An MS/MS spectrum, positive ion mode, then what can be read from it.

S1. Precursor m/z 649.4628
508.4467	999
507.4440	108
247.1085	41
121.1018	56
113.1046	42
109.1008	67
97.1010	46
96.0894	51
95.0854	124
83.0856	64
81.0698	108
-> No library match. Formula: undetermined. By mass alone: 109.1008 C8H13+, 95.0854 C7H11+, 81.0698 C6H9+. tR 9.7 min.

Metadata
Mass spectrometer: Orbitrap ID-X
Run type: blank
Method: Orbitrap ID-X LC-MS/MS
Study: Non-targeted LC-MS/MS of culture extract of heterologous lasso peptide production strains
